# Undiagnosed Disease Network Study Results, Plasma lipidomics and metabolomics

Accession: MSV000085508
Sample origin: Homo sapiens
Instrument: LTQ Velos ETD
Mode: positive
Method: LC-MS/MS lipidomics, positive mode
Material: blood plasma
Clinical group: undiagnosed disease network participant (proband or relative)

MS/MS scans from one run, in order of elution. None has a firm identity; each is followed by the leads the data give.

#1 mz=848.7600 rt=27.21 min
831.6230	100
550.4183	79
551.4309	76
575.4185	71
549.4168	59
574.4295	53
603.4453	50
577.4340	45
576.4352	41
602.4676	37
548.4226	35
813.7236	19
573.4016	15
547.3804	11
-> The ion is C53H100NO6+. What was isolated is the M+2 isotope of that ion.

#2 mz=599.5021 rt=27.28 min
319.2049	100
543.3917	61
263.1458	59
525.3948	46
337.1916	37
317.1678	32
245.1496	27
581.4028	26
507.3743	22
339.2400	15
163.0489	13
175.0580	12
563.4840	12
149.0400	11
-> Tentative composition C39H67O4+. Some main peaks are unassigned, so the spectrum may be mixed.

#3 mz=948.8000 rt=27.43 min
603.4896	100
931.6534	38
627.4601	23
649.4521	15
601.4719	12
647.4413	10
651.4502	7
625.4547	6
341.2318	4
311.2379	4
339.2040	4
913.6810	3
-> Tentative composition C61H106NO6+.

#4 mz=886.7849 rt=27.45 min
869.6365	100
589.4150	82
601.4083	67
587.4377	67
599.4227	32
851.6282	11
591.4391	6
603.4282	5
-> The ion is C56H104NO6+. A better scan would help confirm this. Some main peaks are unassigned, so the spectrum may be mixed.

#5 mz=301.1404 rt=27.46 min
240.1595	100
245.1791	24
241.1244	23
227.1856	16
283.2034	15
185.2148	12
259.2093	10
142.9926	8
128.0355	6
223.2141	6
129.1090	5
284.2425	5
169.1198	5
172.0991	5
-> The ion is C16H22NaO4+. This ion alone may not settle the call. Some main peaks are unassigned, so the spectrum may be mixed.

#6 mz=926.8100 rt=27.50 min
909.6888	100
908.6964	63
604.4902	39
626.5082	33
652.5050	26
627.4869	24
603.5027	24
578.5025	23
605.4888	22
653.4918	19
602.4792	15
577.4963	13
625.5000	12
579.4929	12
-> Tentative composition C59H106NO6+. What was isolated is the M+2 isotope of that ion.

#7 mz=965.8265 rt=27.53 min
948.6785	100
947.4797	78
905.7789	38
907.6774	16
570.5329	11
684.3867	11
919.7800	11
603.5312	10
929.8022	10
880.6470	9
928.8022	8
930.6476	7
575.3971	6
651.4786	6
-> Tentative composition C61H109N2O6+. This ion alone may not settle the call.

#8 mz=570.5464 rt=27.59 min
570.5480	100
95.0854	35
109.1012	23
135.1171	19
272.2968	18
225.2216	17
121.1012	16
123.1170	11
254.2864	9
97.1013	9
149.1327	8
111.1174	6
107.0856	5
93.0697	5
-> Tentative composition C35H72NO4+. A better scan would help confirm this.
Peak assignments: 570.5480 C35H72NO4+ precursor; 225.2216 C15H29O+; 149.1327 C11H17+; 135.1171 C10H15+; 123.1170 C9H15+; 121.1012 C9H13+; 111.1174 C8H15+; 109.1012 C8H13+; 107.0856 C8H11+; 97.1013 C7H13+; 95.0854 C7H11+; 93.0697 C7H9+

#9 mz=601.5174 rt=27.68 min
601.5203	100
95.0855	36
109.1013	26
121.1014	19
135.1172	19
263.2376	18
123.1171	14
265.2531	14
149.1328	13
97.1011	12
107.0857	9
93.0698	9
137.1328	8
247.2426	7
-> Ion C39H69O4+, likely [M+H-H2O]+ of C39H70O5; structure open.
Peak assignments: 601.5203 C39H69O4+ precursor; 265.2531 C18H33O+; 263.2376 C18H31O+; 247.2426 C18H31+; 149.1328 C11H17+; 137.1328 C10H17+; 135.1172 C10H15+; 123.1171 C9H15+; 121.1014 C9H13+; 109.1013 C8H13+; 107.0857 C8H11+; 97.1011 C7H13+; 95.0855 C7H11+; 93.0698 C7H9+

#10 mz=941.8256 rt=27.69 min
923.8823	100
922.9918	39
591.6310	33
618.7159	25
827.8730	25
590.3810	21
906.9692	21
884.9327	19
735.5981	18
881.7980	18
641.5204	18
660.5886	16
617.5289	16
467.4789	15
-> Tentative composition C59H109N2O6+. This ion alone may not settle the call.

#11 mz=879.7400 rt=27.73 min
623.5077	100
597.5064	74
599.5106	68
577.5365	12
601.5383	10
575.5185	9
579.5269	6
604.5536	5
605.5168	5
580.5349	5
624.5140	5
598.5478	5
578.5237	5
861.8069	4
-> Tentative composition C55H100NaO6+. A better scan would help confirm this.

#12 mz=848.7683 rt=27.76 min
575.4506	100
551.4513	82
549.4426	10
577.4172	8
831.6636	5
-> The ion is C53H102NO6+. A better scan would help confirm this. Some main peaks are unassigned, so the spectrum may be mixed.

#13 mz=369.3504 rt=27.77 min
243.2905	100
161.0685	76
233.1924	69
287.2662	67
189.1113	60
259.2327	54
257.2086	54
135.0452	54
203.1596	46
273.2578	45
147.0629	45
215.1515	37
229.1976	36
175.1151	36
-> Tentative composition C27H45+. A better scan would help confirm this. Some main peaks are unassigned, so the spectrum may be mixed.

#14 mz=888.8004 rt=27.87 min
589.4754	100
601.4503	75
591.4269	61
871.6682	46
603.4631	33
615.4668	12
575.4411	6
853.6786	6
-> Tentative composition C56H106NO6+. Some main peaks are unassigned, so the spectrum may be mixed.

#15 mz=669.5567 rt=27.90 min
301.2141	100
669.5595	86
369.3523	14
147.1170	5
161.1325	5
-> Tentatively the lipid CE 18:3 (C45H74O2, [M+Na]+).
Peak assignments: 669.5595 C45H74NaO2+ precursor; 369.3523 C27H45+; 301.2141 C18H30NaO2+; 161.1325 C12H17+; 147.1170 C11H15+

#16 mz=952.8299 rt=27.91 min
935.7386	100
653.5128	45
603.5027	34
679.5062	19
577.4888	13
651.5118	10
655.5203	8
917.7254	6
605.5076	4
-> The ion is C61H110NO6+. A better scan would help confirm this. Some main peaks are unassigned, so the spectrum may be mixed.

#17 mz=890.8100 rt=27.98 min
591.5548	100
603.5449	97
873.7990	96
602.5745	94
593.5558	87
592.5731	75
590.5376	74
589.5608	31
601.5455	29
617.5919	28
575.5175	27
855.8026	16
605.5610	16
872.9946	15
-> Tentative composition C56H106NO6+. What was isolated is the M+2 isotope of that ion.

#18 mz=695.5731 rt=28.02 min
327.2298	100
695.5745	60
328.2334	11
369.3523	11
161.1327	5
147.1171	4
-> Likely the lipid CE 20:4 (C47H76O2, [M+Na]+).
Peak assignments: 695.5745 C47H76NaO2+ precursor; 369.3523 C27H45+; 327.2298 C20H32NaO2+; 161.1327 C12H17+; 147.1171 C11H15+

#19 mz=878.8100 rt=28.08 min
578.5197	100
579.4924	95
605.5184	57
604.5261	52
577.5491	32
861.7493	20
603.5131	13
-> Tentative composition C55H106NO6+. What was isolated is the M+2 isotope of that ion.

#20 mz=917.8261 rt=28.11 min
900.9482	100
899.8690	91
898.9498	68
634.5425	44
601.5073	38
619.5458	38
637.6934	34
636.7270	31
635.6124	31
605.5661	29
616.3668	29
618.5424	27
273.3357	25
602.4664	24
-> Tentative composition C57H109N2O6+. A better scan would help confirm this.

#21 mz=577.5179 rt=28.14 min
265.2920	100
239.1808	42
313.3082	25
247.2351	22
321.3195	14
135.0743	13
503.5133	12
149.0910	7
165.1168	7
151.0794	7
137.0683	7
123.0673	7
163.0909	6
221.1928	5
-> The ion is C37H69O4+. A better scan would help confirm this. Some main peaks are unassigned, so the spectrum may be mixed.

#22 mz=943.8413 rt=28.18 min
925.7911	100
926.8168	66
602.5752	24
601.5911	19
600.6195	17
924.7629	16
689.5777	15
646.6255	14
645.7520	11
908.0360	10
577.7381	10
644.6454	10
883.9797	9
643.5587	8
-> Tentative composition C59H111N2O6+. This ion alone may not settle the call.

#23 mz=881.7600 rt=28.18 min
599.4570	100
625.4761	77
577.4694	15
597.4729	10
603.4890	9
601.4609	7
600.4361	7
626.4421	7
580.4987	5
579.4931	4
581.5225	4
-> Tentative composition C57H101O6+. A better scan would help confirm this. Some main peaks are unassigned, so the spectrum may be mixed.

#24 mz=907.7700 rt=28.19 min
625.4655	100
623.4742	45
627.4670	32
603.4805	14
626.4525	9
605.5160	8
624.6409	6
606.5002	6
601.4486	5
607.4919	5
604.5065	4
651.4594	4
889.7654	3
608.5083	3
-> The ion is C57H104NaO6+. A better scan would help confirm this. Some main peaks are unassigned, so the spectrum may be mixed.

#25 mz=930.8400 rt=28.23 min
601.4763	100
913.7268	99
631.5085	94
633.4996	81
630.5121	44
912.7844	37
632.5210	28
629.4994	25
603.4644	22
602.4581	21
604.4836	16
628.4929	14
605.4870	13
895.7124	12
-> Tentative composition C59H110NO6+. What was isolated is the M+2 isotope of that ion.

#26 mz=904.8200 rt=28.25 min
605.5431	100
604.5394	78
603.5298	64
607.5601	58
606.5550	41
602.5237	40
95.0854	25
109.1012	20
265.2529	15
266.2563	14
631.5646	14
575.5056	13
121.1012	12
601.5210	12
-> Tentative composition C57H108NO6+. What was isolated is the M+2 isotope of that ion.

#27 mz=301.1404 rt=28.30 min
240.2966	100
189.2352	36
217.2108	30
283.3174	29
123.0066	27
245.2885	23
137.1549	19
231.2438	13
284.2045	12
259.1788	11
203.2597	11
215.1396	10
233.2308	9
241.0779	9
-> Tentative composition C16H22NaO4+. A better scan would help confirm this. Some main peaks are unassigned, so the spectrum may be mixed.

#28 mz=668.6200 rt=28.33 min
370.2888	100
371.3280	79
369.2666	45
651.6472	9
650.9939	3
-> Tentative composition C41H82NO5+. A better scan would help confirm this. Some main peaks are unassigned, so the spectrum may be mixed.

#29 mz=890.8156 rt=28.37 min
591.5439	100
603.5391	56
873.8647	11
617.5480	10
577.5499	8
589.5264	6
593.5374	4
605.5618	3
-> Tentative composition C56H108NO6+.
